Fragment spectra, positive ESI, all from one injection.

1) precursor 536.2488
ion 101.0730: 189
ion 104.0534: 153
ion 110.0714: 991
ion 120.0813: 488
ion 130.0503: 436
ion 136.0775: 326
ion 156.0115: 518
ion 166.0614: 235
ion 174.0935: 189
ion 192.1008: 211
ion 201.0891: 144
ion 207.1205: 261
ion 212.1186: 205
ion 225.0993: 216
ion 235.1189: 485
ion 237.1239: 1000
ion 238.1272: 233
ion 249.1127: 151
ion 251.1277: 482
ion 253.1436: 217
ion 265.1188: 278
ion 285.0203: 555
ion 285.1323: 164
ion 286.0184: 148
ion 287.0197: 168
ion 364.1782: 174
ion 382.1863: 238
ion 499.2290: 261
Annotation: Low-mass fragments fit 130.0503 C5H8NO3+, 120.0813 C8H10N+. Commonly read as 120.0813 (phenylalanine immonium), though other structures fit. Observed at 163 s.

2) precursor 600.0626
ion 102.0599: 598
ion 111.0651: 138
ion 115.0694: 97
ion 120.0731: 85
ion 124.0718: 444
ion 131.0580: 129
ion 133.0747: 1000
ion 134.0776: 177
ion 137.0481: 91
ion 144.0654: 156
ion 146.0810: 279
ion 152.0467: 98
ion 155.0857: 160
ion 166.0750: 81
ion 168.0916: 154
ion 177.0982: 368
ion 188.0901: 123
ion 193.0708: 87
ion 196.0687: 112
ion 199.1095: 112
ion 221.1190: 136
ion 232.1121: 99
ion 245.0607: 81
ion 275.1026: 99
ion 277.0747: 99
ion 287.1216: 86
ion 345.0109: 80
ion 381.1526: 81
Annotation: Low-mass fragments fit 146.0810 C6H12NO3+. Observed at 190 s.

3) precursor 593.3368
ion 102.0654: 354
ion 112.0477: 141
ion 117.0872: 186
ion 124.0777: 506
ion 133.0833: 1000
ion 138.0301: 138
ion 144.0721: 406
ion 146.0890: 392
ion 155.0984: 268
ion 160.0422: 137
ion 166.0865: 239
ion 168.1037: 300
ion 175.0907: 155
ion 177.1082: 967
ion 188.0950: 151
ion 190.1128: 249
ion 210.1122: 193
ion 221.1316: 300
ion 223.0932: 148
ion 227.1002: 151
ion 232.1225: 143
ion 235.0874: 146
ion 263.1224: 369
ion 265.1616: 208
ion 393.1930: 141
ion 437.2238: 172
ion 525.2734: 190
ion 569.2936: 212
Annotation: Losses from the precursor: C5H8 to 525.2734. Low-mass fragments fit 102.0654 C3H8N3O+. Observed at 189 s.

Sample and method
Source: Homo sapiens
Acquired on: maXis
This injection: material: gastrointestinal mucosal biopsy or stool; method: organic extract, maXis
Project: Human dataset
MassIVE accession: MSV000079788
